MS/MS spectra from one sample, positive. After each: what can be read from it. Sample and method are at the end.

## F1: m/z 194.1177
mz=194.118 int=999 (C11H16NO2+ (precursor)); mz=135.043 int=757 (C8H7O2+ (C3H9N lost)); mz=58.065 int=186 (C3H8N+); mz=107.044 int=68
Result: [M]+ of C11H16NO2; best candidate, uncertain: (4-carboxyphenyl)methyl-trimethylazanium, C[N+](C)(C)Cc1ccc(C(=O)O)cc1. RT 9.6 min.
Ranked candidates for C11H16NO2 [M]+: (4-carboxyphenyl)methyl-trimethylazanium, C[N+](C)(C)Cc1ccc(C(=O)O)cc1, p=0.58 | (3-carboxyphenyl)methyl-trimethylazanium, C[N+](C)(C)Cc1cccc(C(=O)O)c1, p=0.06 | not listed, p=0.36

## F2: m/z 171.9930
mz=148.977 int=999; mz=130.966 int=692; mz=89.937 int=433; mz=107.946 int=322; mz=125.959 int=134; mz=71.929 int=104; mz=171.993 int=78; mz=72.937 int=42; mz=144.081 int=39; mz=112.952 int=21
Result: Likely inorganic or metal-containing ion. RT 9.6 min.

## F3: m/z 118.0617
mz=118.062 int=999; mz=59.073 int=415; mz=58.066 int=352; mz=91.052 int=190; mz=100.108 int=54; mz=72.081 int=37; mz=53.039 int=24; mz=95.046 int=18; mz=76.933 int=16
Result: Neutral losses: HCN to 91.052. RT 9.6 min.

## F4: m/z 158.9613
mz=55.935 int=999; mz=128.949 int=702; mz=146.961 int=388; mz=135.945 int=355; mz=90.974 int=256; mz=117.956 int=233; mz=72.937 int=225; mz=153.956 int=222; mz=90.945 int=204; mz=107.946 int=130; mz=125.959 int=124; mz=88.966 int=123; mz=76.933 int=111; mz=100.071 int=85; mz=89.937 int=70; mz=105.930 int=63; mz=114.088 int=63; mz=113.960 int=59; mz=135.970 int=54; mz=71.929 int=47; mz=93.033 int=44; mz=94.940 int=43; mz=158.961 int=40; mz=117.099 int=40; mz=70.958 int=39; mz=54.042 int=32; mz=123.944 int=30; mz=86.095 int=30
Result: Likely inorganic or metal-containing ion. RT 9.6 min.

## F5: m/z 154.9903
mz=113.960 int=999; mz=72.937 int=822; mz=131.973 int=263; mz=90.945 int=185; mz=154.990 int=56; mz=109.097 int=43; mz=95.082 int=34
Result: Likely inorganic or metal-containing ion. RT 9.6 min.

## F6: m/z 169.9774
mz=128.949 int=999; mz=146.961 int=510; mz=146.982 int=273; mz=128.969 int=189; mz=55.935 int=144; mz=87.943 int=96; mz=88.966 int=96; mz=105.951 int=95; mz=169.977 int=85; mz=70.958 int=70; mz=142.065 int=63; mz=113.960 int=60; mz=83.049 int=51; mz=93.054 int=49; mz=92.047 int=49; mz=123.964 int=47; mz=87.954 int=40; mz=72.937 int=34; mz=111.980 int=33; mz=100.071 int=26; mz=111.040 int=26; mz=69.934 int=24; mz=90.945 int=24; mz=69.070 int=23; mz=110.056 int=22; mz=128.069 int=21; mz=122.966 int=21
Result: Likely inorganic or metal-containing ion. RT 9.6 min.

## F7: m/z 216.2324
mz=216.232 int=999 (C13H30NO+ (precursor)); mz=83.085 int=118 (C6H11+); mz=55.055 int=115 (C4H7+); mz=116.140 int=98; mz=198.222 int=70 (C13H28N+ (H2O lost)); mz=84.080 int=42 (C5H10N+); mz=142.996 int=40; mz=128.142 int=36; mz=58.065 int=34 (C3H8N+); mz=160.023 int=31; mz=53.039 int=23 (C4H5+); mz=114.124 int=22; mz=85.083 int=21; mz=157.026 int=19; mz=95.046 int=15; mz=155.107 int=15; mz=127.110 int=13; mz=57.070 int=11 (C4H9+); mz=99.040 int=10; mz=100.071 int=10; mz=174.091 int=8; mz=134.072 int=7; mz=81.069 int=7 (C6H9+); mz=86.095 int=6 (C5H12N+); mz=159.065 int=6; mz=187.131 int=5; mz=86.059 int=5; mz=101.091 int=5
Result: C13H30NO+; most likely C13H29NO as [M+H]+. No structure assigned. RT 9.6 min.

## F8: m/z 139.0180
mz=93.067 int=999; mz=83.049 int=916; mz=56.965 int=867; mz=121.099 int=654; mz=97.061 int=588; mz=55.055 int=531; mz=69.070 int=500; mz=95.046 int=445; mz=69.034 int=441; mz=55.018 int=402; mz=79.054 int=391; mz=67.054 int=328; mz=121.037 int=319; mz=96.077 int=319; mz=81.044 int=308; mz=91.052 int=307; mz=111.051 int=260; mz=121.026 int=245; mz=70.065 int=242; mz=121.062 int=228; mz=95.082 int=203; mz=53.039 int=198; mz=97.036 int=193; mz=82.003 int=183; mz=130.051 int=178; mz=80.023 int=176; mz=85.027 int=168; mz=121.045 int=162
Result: No annotation. RT 9.6 min.

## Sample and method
Organism: Caenorhabditis elegans
Instrument: Q Exactive HF
Preparation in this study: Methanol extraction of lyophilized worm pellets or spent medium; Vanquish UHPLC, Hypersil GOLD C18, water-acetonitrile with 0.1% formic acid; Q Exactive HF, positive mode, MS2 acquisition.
Sample metadata: method: positive ion mode; genotype: cest-33 mutant; material: spent medium (exo-metabolome)
Title: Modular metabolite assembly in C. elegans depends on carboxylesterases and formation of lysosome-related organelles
